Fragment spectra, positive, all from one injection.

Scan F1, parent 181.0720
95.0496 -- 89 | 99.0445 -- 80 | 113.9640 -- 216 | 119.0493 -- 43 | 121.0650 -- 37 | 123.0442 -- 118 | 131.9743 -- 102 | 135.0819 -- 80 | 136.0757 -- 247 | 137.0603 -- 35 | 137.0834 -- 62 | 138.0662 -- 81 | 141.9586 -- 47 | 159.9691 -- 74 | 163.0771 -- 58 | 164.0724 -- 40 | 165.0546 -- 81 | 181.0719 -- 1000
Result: Best ion formula, uncertain: C7H9N4O2+. RT = 0.8 min

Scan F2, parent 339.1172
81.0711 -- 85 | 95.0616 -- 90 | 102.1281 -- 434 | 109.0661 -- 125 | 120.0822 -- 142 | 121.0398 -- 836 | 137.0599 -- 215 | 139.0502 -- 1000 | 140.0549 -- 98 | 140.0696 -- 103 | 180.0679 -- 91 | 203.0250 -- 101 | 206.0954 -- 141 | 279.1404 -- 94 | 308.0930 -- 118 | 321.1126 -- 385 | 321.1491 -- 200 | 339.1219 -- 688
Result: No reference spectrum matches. No confident formula. By mass alone: 139.0502 C6H7N2O2+, 102.1281 C6H16N+. RT = 0.8 min

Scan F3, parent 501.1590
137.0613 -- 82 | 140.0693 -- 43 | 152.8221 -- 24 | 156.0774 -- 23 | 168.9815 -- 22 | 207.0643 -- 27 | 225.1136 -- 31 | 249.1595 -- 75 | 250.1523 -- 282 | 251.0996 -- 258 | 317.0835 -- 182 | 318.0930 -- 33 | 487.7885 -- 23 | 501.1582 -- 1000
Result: Best ion formula, uncertain: C20H30NaO13+. This scan alone may not settle the call. RT = 0.8 min

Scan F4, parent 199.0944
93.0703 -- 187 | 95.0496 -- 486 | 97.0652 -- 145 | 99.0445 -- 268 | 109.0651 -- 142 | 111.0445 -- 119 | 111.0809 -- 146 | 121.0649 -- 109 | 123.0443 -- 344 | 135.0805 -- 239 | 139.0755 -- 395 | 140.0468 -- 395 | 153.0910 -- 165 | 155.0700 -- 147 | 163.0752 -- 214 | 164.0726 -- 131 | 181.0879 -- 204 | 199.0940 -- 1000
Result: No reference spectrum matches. No confident formula. By mass alone: 123.0443 C7H7O2+. RT = 0.8 min

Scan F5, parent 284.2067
87.0446 -- 10 | 89.0603 -- 552 C4H9O2+ | 90.0636 -- 32 | 107.0707 -- 13 | 121.0398 -- 41 | 133.0860 -- 524 C6H13O3+ | 134.0894 -- 43 | 151.0965 -- 47 C6H15O4+ | 177.1122 -- 87 | 178.1155 -- 11 | 183.1128 -- 14 | 195.1227 -- 39 | 235.1075 -- 14 | 239.1488 -- 1000 C10H23O6+ | 240.1522 -- 134 | 241.1541 -- 12 | 267.1345 -- 54 | 284.2079 -- 28 C12H30NO6+ precursor
Result: Tentatively 3,6,9,12,15-Pentaoxaheptadecan-1-ol, CCOCCOCCOCCOCCOCCO (C12H26O6, [M+NH4]+). Likely class: Organooxygen compounds. (p = 0.55). RT = 0.8 min.
Possible structures for C12H26O6 [M+NH4]+ (probability): 3,6,9,12,15-Pentaoxaheptadecan-1-ol, CCOCCOCCOCCOCCOCCO, p=55%; something else, p=45%

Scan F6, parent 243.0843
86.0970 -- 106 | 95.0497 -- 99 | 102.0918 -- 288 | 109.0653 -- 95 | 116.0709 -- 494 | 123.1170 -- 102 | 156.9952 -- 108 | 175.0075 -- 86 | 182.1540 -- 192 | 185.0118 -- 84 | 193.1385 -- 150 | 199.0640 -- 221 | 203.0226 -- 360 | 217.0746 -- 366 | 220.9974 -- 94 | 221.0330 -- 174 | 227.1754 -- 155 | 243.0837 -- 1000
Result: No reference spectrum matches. No confident formula. RT = 0.8 min

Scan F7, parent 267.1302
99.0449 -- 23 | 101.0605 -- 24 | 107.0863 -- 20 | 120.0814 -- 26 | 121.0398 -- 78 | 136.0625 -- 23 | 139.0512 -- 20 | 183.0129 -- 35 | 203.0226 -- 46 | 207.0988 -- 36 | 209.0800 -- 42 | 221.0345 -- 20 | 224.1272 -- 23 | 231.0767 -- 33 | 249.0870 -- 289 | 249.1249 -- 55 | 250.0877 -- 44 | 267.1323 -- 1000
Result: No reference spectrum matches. No confident formula. RT = 0.9 min

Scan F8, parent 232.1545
81.0711 -- 75 | 85.0290 -- 752 C4H5O2+ | 86.0970 -- 1000 C5H12N+ | 87.1002 -- 136 | 95.0496 -- 103 C6H7O+ | 97.0661 -- 86 | 99.0453 -- 71 | 113.0611 -- 67 | 118.0877 -- 74 | 128.1085 -- 84 | 132.0305 -- 81 | 132.1019 -- 130 C6H14NO2+ | 173.0809 -- 161 C8H13O4+ | 181.0885 -- 73 | 188.1306 -- 110 | 199.0998 -- 81 | 214.1471 -- 65 | 232.1541 -- 375 C11H22NO4+ precursor
Result: Composition C11H22NO4+; not identified further. This scan alone may not settle the call. (p = 0.97). RT = 0.9 min

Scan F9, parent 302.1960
81.0705 -- 55 C6H9+ | 84.0813 -- 44 C5H10N+ tetrahydropyridinium (piperidine type) | 86.0970 -- 29 | 95.0860 -- 14 | 102.0918 -- 1000 C5H12NO+ | 103.0950 -- 61 | 123.0442 -- 29 | 123.1170 -- 263 C9H15+ | 124.1203 -- 33 | 128.1071 -- 35 | 139.0391 -- 17 | 147.0440 -- 17 | 151.0390 -- 74 C8H7O3+ | 165.0543 -- 14 | 181.0499 -- 11 | 184.1692 -- 17 | 302.1959 -- 686 C15H28NO5+ precursor
Result: [M+H]+ of C15H27NO5, probably CC1(C)CC(OC(=O)CCC(=O)O)CC(C)(C)N1CCO. (p = 0.71). RT = 0.9 min.
Possible structures for C15H27NO5 [M+H]+ (probability): CC1(C)CC(OC(=O)CCC(=O)O)CC(C)(C)N1CCO, p=71%; something else, p=29%

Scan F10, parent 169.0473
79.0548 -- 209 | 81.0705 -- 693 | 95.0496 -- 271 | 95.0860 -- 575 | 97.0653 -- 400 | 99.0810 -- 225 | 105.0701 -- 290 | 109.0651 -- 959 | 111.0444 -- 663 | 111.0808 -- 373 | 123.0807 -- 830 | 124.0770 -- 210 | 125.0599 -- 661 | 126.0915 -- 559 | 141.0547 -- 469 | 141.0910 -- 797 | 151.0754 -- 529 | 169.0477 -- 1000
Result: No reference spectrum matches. No confident formula. By mass alone: 97.0653 C6H9O+. RT = 0.9 min

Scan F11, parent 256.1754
84.0814 -- 19 | 89.0603 -- 1000 C4H9O2+ | 90.0635 -- 57 | 95.0496 -- 24 | 99.0447 -- 20 | 107.0707 -- 33 | 109.0651 -- 24 | 123.1170 -- 47 C9H15+ | 133.0860 -- 683 C6H13O3+ | 134.0893 -- 48 | 140.0684 -- 78 | 151.0750 -- 18 | 151.0966 -- 55 C6H15O4+ | 165.1029 -- 24 | 177.1123 -- 107 C8H17O4+ | 195.1234 -- 43 C8H19O5+ | 239.1488 -- 757 C10H23O6+ | 240.1524 -- 121
Result: [M+NH4]+ of C10H22O6, probably pentaethylene glycol, OCCOCCOCCOCCOCCO. (p = 0.89). RT = 0.9 min.
Possible structures for C10H22O6 [M+NH4]+ (probability): pentaethylene glycol, OCCOCCOCCOCCOCCO, p=89%; something else, p=11%

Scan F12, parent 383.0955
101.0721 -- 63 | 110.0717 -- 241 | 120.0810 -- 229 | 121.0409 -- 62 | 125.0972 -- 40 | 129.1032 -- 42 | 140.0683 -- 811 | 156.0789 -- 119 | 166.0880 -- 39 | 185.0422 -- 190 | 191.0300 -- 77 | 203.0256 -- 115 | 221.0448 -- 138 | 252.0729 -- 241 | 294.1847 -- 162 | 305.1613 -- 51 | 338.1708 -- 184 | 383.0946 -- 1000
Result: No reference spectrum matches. No confident formula. By mass alone: 120.0810 C8H10N+, 110.0717 C5H8N3+. RT = 0.9 min

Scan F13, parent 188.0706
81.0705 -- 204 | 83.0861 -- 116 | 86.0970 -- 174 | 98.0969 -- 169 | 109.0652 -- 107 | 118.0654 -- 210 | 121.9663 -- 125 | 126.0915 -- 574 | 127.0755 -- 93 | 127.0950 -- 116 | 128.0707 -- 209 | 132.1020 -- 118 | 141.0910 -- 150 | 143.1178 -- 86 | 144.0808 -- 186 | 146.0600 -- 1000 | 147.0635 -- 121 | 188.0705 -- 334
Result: Composition C11H10NO2+; not identified further. RT = 0.9 min

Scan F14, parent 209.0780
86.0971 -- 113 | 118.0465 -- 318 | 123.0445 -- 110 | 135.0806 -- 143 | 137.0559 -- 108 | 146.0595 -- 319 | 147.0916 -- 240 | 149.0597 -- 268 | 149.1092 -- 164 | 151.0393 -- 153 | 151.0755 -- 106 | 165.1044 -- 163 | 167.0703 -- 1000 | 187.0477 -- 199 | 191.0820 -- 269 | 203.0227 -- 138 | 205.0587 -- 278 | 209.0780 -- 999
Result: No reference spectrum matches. No confident formula. RT = 0.9 min

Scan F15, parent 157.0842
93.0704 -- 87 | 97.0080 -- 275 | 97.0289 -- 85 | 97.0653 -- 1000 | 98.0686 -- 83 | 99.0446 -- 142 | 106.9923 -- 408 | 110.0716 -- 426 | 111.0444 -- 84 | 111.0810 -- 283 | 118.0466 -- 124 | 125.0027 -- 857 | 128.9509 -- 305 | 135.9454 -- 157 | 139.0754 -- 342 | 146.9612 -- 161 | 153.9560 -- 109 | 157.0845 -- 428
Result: Best ion formula, uncertain: C6H14NaO3+. This spectrum alone may not be enough to confirm it. RT = 0.9 min

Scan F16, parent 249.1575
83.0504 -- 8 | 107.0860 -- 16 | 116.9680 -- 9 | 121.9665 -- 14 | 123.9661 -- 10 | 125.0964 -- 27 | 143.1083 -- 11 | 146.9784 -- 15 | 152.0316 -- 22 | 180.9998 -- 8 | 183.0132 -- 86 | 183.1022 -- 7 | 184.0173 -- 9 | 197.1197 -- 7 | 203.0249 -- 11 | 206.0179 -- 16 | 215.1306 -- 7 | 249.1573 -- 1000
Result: Composition C12H22N2NaO2+; not identified further. This scan alone may not settle the call. RT = 0.9 min

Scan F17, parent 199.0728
93.0704 -- 269 C7H9+ | 95.0496 -- 860 C6H7O+ | 95.0860 -- 255 C7H11+ | 97.0653 -- 250 C6H9O+ | 99.0445 -- 477 C5H7O2+ | 109.0651 -- 309 C7H9O+ | 123.0443 -- 605 C7H7O2+ | 135.0806 -- 365 C9H11O+ | 139.0755 -- 576 C8H11O2+ | 140.0468 -- 1000 | 141.0910 -- 598 | 153.0304 -- 253 C9H6NaO+ | 153.0910 -- 284 | 155.0704 -- 362 | 163.0752 -- 290 C10H11O2+ | 164.0726 -- 268 | 171.0854 -- 274 | 181.0855 -- 337
Result: Composition C11H12NaO2+; not identified further. This ion alone may not settle the call. (p = 0.94). RT = 0.9 min

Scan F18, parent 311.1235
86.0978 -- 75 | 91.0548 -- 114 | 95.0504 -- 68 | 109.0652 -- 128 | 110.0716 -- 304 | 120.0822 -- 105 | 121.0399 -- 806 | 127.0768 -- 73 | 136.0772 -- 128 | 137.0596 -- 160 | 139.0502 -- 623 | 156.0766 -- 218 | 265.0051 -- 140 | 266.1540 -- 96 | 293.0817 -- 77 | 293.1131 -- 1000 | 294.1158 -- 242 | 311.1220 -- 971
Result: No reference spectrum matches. No confident formula. Mass differences fit H2O to 293.1131. By mass alone: 156.0766 C6H10N3O2+, 139.0502 C6H7N2O2+, 110.0716 C5H8N3+, 109.0652 C7H9O+, 91.0548 C7H7+. RT = 0.9 min

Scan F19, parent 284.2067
88.0401 -- 10 | 89.0603 -- 553 C4H9O2+ | 90.0635 -- 33 | 107.0705 -- 15 | 110.0717 -- 10 | 133.0861 -- 490 C6H13O3+ | 134.0893 -- 43 | 151.0965 -- 44 C6H15O4+ | 177.1122 -- 85 | 195.1228 -- 38 | 239.1489 -- 1000 C10H23O6+ | 240.1523 -- 134 | 241.1535 -- 12 | 284.2076 -- 22 C12H30NO6+ precursor
Result: Tentatively 3,6,9,12,15-Pentaoxaheptadecan-1-ol, CCOCCOCCOCCOCCOCCO (C12H26O6, [M+NH4]+). Likely class: Organooxygen compounds. (p = 0.55). RT = 0.9 min.
Possible structures for C12H26O6 [M+NH4]+ (probability): 3,6,9,12,15-Pentaoxaheptadecan-1-ol, CCOCCOCCOCCOCCOCCO, p=55%; something else, p=45%

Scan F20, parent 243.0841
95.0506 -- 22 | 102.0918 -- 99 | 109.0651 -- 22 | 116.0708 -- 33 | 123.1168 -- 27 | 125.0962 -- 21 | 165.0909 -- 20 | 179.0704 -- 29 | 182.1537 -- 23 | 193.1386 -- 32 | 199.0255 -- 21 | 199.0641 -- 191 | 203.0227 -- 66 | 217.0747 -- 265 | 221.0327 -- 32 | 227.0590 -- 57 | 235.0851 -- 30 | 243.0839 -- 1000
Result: Composition C9H16NaO6+; not identified further. This ion alone may not settle the call. RT = 0.9 min

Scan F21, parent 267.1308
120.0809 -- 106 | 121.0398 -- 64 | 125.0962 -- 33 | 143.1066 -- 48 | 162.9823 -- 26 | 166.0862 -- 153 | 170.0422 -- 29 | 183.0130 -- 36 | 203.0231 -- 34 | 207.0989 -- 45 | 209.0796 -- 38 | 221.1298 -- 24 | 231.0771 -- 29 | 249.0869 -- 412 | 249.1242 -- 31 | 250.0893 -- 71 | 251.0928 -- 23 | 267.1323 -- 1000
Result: Best ion formula, uncertain: C11H20N2NaO4+. This ion alone may not settle the call. RT = 0.9 min

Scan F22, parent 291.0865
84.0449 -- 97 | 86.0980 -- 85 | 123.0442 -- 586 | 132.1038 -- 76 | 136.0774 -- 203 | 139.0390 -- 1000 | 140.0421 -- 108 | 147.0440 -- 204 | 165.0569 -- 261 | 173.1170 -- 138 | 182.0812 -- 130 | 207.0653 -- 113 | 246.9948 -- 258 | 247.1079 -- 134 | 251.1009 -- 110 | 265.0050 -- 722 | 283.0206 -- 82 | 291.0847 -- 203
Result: [M+H]+ of C15H14O6, probably epicatechin, Oc1cc(O)c2c(c1)OC(c1ccc(O)c(O)c1)C(O)C2. RT = 1.0 min

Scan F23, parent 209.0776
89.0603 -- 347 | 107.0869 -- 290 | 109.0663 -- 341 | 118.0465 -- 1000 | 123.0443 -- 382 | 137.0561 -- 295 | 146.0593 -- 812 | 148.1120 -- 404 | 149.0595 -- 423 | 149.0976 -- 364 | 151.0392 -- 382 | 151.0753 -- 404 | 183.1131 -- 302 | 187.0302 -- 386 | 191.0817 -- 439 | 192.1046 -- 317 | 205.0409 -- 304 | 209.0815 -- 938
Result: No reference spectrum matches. No confident formula. By mass alone: 89.0603 C4H9O2+. RT = 1.0 min

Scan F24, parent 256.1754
81.0704 -- 21 | 89.0602 -- 1000 C4H9O2+ | 90.0635 -- 58 | 107.0709 -- 25 | 109.0651 -- 24 | 111.0808 -- 25 | 123.1172 -- 46 C9H15+ | 133.0860 -- 715 C6H13O3+ | 134.0894 -- 56 | 140.0681 -- 33 | 151.0965 -- 73 C6H15O4+ | 177.1122 -- 110 C8H17O4+ | 195.1228 -- 45 C8H19O5+ | 196.1334 -- 33 | 212.1639 -- 25 | 216.0535 -- 22 | 239.1487 -- 815 C10H23O6+ | 240.1523 -- 133
Result: [M+NH4]+ of C10H22O6, probably pentaethylene glycol, OCCOCCOCCOCCOCCO. Likely class: Organooxygen compounds. (p = 0.90). RT = 1.1 min.
Possible structures for C10H22O6 [M+NH4]+ (probability): pentaethylene glycol, OCCOCCOCCOCCOCCO, p=90%; something else, p=10%

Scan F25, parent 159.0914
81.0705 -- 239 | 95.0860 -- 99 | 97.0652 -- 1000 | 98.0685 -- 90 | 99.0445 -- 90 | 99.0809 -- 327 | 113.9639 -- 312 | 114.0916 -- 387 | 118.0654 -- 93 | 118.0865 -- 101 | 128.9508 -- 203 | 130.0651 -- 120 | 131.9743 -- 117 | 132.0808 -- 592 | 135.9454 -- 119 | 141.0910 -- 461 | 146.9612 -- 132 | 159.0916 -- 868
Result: Composition C10H11N2+; not identified further. This scan alone may not settle the call. Much of the strong signal is not assigned to this ion. RT = 1.1 min

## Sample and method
Listed for the study as a whole: Homo sapiens, environmental samples
Mass spectrometer: Orbitrap (Q-Exactive)
Study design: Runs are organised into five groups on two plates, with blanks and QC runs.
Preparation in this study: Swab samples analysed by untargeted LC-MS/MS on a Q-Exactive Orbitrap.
Material: swab
Repository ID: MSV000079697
